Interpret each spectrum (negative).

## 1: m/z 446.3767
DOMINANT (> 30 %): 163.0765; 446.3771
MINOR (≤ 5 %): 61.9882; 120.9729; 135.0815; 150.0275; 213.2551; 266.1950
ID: Candidate ion formulas, none certain: C25H53NO3P-, score 0.23. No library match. Collision energy 27.5.

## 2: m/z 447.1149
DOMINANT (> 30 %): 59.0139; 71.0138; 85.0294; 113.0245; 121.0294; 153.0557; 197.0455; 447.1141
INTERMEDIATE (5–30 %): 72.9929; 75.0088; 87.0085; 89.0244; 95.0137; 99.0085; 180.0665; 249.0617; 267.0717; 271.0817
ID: Tentatively COc1cc(C(=O)OCC(O)COC2OC(C(=O)O)C(O)C(O)C2O)cc(OC)c1O or a related isomer (C18H24O13, [M-H]-). Class: Tannins. Collision energy 27.5.
Candidates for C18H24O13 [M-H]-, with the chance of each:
  COc1cc(C(=O)OCC(O)COC2OC(C(=O)O)C(O)C(O)C2O)cc(OC)c1O, p=0.41
  COc1cc(C(=O)OCC(CO)OC2OC(C(=O)O)C(O)C(O)C2O)cc(OC)c1O (in silico), p=0.04
  other, p=0.55
Peak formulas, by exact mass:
  59.0139: C2H3O2-
  71.0138: C3H3O2-
  72.9929: C2HO3-
  75.0088: C2H3O3-
  85.0294: C4H5O2-
  87.0085: C3H3O3-
  89.0244: C3H5O3-
  95.0137: C5H3O2-
  99.0085: C4H3O3-
  113.0245: C5H5O3-
  121.0294: C7H5O2-
  153.0557: C8H9O3-
  197.0455: C9H9O5-
  249.0617: C9H13O8- (C9H10O5 lost)
  267.0717: C9H15O9- (C9H8O4 lost)
  271.0817: C12H15O7- (C6H8O6 lost)
  447.1141: C18H23O13- (precursor)

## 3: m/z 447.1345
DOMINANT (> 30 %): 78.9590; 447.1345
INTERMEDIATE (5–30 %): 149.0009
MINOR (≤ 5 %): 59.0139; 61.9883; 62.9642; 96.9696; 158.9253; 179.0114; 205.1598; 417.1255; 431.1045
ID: Best ion formula, uncertain: C19H29O8P2-. Collision energy 27.5.
Candidates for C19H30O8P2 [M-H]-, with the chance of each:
  CC(C)(C)c1ccc(OP2(=O)OCC3(COP(=O)(O)OC3)CO2)c(C(C)(C)C)c1, p=0.47
  other, p=0.53
Peak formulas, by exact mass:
  78.9590: O3P-
  96.9696: H2O4P-
  149.0009: C4H6O4P-
  179.0114: C5H8O5P-
  205.1598: C14H21O-
  447.1345: C19H29O8P2- (precursor)

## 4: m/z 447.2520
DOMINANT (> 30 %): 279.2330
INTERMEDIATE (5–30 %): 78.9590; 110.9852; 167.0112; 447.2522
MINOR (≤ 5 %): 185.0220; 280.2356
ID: Tentatively CCCCCC=CCC=CCCCCCCCC(=O)OCC(O)COP(=O)(O)OC or a related isomer (C22H41O7P, [M-H]-). Class: Glycerophospholipids. Collision energy 27.5.
Candidates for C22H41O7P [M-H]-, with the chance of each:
  CCCCCC=CCC=CCCCCCCCC(=O)OCC(O)COP(=O)(O)OC, p=0.55
  CCCCCC=CCC=CCCCCCCCC(=O)OC(CO)COP(=O)(O)OC (in silico), p=0.06
  other, p=0.39
Peak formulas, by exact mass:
  78.9590: O3P-
  110.9852: CH4O4P-
  167.0112: C4H8O5P-
  279.2330: C18H31O2- (C4H9O5P lost)
  447.2522: C22H40O7P- (precursor)

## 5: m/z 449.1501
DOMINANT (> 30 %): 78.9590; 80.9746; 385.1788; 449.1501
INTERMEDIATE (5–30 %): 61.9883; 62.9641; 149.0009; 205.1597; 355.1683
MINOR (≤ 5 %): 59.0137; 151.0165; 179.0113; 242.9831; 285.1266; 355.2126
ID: Best ion formula, uncertain: C19H31O8P2-. Collision energy 27.5.
Peak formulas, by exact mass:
  78.9590: O3P-
  80.9746: H2O3P-
  149.0009: C4H6O4P-
  205.1597: C14H21O-
  242.9831: C5H9O7P2-
  355.1683: C18H28O5P- (CH3O3P lost)
  449.1501: C19H31O8P2- (precursor)

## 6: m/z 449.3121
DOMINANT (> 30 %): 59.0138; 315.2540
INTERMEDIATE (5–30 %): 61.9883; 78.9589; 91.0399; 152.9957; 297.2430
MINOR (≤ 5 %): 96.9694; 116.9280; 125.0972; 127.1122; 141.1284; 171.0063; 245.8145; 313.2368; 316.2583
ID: Candidate ion formulas, none certain: C23H45O8-, score 0.79. Assuming C23H45O8-: main product ions: 315.2540 C18H35O4-, 297.2430 C18H33O3-, 91.0399 C3H7O3-, 59.0138 C2H3O2-. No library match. Collision energy 27.5.

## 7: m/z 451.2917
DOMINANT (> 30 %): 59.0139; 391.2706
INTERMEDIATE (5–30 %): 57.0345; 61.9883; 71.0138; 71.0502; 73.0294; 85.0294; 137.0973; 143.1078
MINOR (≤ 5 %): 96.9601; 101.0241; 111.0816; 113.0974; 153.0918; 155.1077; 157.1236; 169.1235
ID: Neutral losses: C2H4O2 to 391.2706. Candidate ion formulas, none certain: C22H43O9-, score 0.86. Assuming C22H43O9-: fragment formulas: 391.2706 C20H39O7-, 155.1077 C9H15O2-, 143.1078 C8H15O2-, 137.0973 C9H13O-, 85.0294 C4H5O2-, 73.0294 C3H5O2-, 71.0502 C4H7O-, 71.0138 C3H3O2-, 59.0139 C2H3O2-, 57.0345 C3H5O-. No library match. Collision energy 27.5.

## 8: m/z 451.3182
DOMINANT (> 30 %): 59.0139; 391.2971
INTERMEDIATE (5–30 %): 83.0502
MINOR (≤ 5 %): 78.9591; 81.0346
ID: Neutral losses: C2H4O2 to 391.2971. Low-mass fragments fit 83.0502 C5H7O-, 59.0139 C2H3O2-. Candidate ion formulas, none certain: C23H48O6P-, score 0.49; C25H43N2O5-, score 0.40. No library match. Collision energy 27.5.

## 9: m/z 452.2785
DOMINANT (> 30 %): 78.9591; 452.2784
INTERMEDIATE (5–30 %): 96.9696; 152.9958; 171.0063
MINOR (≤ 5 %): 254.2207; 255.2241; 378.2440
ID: Likely GPNAE 16:0, CCCCCCCCCCCCCCCC(=O)NCCOP(=O)(O)OCC(O)CO or a close isomer (C21H44NO7P, [M-H]-). Class: Glycerophospholipids. Collision energy 27.5.
Candidates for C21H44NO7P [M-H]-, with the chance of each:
  GPNAE 16:0, CCCCCCCCCCCCCCCC(=O)NCCOP(=O)(O)OCC(O)CO, p=0.79
  CCCCCCCCCCCCCCCC(=O)C(CN)OP(=O)(O)OCC(O)CO, p=0.09
  other, p=0.12
Peak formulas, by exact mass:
  78.9591: O3P-
  96.9696: H2O4P-
  152.9958: C3H6O5P-
  171.0063: C3H8O6P-
  452.2784: C21H43NO7P- (precursor)

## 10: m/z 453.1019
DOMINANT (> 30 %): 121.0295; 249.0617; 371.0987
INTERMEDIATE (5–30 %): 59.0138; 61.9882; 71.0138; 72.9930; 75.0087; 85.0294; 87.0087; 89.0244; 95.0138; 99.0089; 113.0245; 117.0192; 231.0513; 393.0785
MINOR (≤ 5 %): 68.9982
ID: Low-mass fragments fit 117.0192 C4H5O4-, 113.0245 C5H5O3-, 99.0089 C4H3O3-, 95.0138 C5H3O2-, 89.0244 C3H5O3-, 87.0087 C3H3O3-, 85.0294 C4H5O2-, 75.0087 C2H3O3-, 72.9930 C2HO3-, 71.0138 C3H3O2-, 59.0138 C2H3O2-. Possible markers: 113.0245 (hexuronic acid or hexose fragment). Formula: undetermined. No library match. Collision energy 27.5.

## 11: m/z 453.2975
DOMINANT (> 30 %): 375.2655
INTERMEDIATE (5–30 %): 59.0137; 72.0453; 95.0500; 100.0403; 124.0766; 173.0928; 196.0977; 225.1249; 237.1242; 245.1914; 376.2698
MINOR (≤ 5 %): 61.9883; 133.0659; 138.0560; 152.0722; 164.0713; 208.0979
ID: Candidate ion formulas, none certain: C24H41N2O6-, score 0.53. Assuming C24H41N2O6-: main product ions: 375.2655 C22H35N2O3-, 245.1914 C17H25O-, 237.1242 C12H17N2O3-, 225.1249 C11H17N2O3-, 196.0977 C10H14NO3-, 173.0928 C7H13N2O3-, 164.0713 C9H10NO2-, 133.0659 C9H9O-, 124.0766 C7H10NO-, 100.0403 C4H6NO2-, 95.0500 C6H7O-, 72.0453 C3H6NO-, 59.0137 C2H3O2-. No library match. Collision energy 27.5.

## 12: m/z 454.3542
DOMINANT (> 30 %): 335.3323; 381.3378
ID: Best ion formula, uncertain: C26H48NO5-. Collision energy 27.5.
Peak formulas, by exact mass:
  335.3323: C23H43O- (C3H5NO4 lost)
  381.3378: C24H45O3- (C2H3NO2 lost)

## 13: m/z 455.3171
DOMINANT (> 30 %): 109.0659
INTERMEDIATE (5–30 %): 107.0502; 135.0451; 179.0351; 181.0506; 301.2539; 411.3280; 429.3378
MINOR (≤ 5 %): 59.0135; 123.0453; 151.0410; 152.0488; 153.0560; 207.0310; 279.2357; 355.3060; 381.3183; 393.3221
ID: Neutral losses: CO2 to 411.3280. Low-mass fragments fit 109.0659 C7H9O-, 107.0502 C7H7O-. Formula: undetermined. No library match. Collision energy 27.5.

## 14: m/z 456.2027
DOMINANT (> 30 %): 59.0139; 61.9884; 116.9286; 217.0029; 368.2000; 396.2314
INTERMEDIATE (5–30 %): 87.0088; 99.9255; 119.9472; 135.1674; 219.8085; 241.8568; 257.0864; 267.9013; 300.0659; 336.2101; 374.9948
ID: Best ion formula, uncertain: C25H30NO7-. Collision energy 27.5.

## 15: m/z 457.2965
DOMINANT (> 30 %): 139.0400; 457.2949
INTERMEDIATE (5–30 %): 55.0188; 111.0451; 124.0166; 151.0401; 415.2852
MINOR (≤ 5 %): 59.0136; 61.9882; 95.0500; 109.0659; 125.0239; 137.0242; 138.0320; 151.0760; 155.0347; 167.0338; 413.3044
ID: Best ion formula, uncertain: C28H41O5-. Collision energy 27.5.
Peak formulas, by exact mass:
  55.0188: C3H3O-
  109.0659: C7H9O-
  111.0451: C6H7O2-
  124.0166: C6H4O3-•
  137.0242: C7H5O3-
  139.0400: C7H7O3-
  151.0401: C8H7O3-
  415.2852: C26H39O4- (C2H2O lost)
  457.2949: C28H41O5- (precursor)

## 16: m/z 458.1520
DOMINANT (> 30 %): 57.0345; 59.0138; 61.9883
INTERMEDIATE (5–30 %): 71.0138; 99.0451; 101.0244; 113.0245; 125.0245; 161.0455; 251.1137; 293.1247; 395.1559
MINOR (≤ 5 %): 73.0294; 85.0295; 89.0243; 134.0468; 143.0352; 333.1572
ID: Best ion formula, uncertain: C16H28NO14-. Collision energy 27.5.
Peak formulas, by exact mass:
  57.0345: C3H5O-
  59.0138: C2H3O2-
  71.0138: C3H3O2-
  85.0295: C4H5O2-
  99.0451: C5H7O2-
  101.0244: C4H5O3-
  113.0245: C5H5O3-
  125.0245: C6H5O3-
  161.0455: C6H9O5-
  251.1137: C10H19O7-
  293.1247: C12H21O8- (C4H7NO6 lost)

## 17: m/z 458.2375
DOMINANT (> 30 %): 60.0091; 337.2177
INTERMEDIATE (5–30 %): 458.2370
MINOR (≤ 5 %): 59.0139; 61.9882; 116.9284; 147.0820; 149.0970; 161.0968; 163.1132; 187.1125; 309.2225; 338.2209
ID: Candidate ion formulas, none certain: C26H36NO4S-, score 0.81. Top candidate: [M-H]- of C26H37NO4S. Assuming C26H36NO4S-: peaks explained: 337.2177 C23H29O2-, 60.0091 CH2NO2-, 59.0139 C2H3O2-. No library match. Collision energy 27.5.

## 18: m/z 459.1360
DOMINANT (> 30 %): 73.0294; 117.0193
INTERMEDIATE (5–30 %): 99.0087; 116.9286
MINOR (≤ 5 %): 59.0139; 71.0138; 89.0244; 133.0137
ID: Best ion formula, uncertain: C16H27O15-. Collision energy 27.5.
Peak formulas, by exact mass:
  73.0294: C3H5O2-
  99.0087: C4H3O3-
  117.0193: C4H5O4-

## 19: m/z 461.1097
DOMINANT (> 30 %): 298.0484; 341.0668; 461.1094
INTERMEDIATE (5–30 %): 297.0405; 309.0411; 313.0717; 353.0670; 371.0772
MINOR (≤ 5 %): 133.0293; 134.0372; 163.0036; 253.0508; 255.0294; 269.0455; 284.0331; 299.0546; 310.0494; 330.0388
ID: Likely Swertiajaponin, COc1cc2oc(-c3ccc(O)c(O)c3)cc(=O)c2c(O)c1C1OC(CO)C(O)C(O)C1O or a close isomer (C22H22O11, [M-H]-). Class: Flavonoids. Collision energy 27.5.
Peak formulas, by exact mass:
  269.0455: C15H9O5- (C7H12O6 lost)
  297.0405: C16H9O6- (C6H12O5 lost)
  298.0484: C16H10O6-•
  309.0411: C17H9O6- (C5H12O5 lost)
  313.0717: C17H13O6- (C5H8O5 lost)
  341.0668: C18H13O7- (C4H8O4 lost)
  353.0670: C19H13O7- (C3H8O4 lost)
  371.0772: C19H15O8- (C3H6O3 lost)
  461.1094: C22H21O11- (precursor)

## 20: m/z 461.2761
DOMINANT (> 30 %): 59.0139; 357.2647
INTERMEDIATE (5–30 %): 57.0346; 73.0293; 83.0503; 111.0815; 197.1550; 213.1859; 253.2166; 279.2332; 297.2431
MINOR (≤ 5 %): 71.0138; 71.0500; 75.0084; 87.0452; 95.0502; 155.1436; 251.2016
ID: Candidate ion formulas, none certain: C23H41O9-, score 0.84; C24H45O4S2-, score 0.09. Assuming C23H41O9-: main product ions: 357.2647 C20H37O5-, 297.2431 C18H33O3-, 279.2332 C18H31O2-, 253.2166 C16H29O2-, 213.1859 C13H25O2-, 197.1550 C12H21O2-, 111.0815 C7H11O-, 87.0452 C4H7O2-, 83.0503 C5H7O-, 73.0293 C3H5O2-, 71.0500 C4H7O-, 71.0138 C3H3O2-, 59.0139 C2H3O2-, 57.0346 C3H5O-. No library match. Collision energy 27.5.

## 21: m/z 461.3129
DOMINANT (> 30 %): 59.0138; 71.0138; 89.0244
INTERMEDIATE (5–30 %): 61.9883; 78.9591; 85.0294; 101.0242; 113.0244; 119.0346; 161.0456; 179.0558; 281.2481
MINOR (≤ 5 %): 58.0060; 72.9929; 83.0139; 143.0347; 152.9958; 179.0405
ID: Neutral losses: C6H12O6 to 281.2481. Low-mass fragments fit 161.0456 C6H9O5-, 113.0244 C5H5O3-, 101.0242 C4H5O3-, 89.0244 C3H5O3-, 85.0294 C4H5O2-, 71.0138 C3H3O2-, 59.0138 C2H3O2-. Possible markers: 113.0244 (hexuronic acid or hexose fragment), 89.0244 (lactate). Candidate ion formulas, none certain: C24H45O8-, score 0.49; C25H41N4O4-, score 0.15. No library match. Collision energy 27.5.

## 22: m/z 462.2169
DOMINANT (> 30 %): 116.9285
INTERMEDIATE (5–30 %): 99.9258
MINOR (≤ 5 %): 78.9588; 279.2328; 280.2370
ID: Best ion formula, uncertain: C24H33ClN3O4-. Some main peaks are unassigned, so the spectrum may be mixed. Collision energy 27.5.

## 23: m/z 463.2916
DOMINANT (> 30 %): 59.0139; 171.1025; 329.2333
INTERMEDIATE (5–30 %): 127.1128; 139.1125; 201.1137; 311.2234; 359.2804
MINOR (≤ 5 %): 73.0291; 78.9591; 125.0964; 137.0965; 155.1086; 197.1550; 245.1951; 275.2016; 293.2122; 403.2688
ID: Low-mass fragments fit 171.1025 C9H15O3-, 139.1125 C9H15O-, 127.1128 C8H15O-, 59.0139 C2H3O2-. Candidate ion formulas, none certain: C24H39N4O5-, score 0.09. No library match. Collision energy 27.5.

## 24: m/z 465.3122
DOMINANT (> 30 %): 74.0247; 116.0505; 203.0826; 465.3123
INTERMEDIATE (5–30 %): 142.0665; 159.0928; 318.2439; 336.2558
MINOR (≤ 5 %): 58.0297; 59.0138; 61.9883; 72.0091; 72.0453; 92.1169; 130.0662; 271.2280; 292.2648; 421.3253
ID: A weak lead: FA 18:2 amide of tryptophan, C29H42N2O3, [M-H]-. Collision energy 27.5.
Peak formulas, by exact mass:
  58.0297: C2H4NO-
  72.0091: C2H2NO2-
  72.0453: C3H6NO-
  74.0247: C2H4NO2-
  116.0505: C8H6N-
  130.0662: C9H8N-
  142.0665: C10H8N-
  159.0928: C10H11N2-
  203.0826: C11H11N2O2-
  271.2280: C16H31O3- (C13H10N2 lost)
  318.2439: C20H32NO2- (C9H9NO lost)
  336.2558: C23H32N2-•
  465.3123: C29H41N2O3- (precursor)

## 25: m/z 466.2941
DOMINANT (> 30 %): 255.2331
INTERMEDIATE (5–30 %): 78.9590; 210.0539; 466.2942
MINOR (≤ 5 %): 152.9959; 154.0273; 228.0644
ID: Candidate ion formulas, none certain: C22H45NO7P-, score 0.87. Top candidate: [M-H]- of C22H46NO7P. Assuming C22H45NO7P-: peaks explained: 255.2331 C16H31O2-, 210.0539 C6H13NO5P-, 154.0273 C3H9NO4P-, 78.9590 O3P-. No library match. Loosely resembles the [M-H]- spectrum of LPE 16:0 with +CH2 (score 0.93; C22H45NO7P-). Collision energy 27.5.

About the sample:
Source given for the study: Triticum aestivum
MS platform: Q Exactive
Data set: Reference metabolome of Triticum aestivum, several tissues, redundant spectra removed
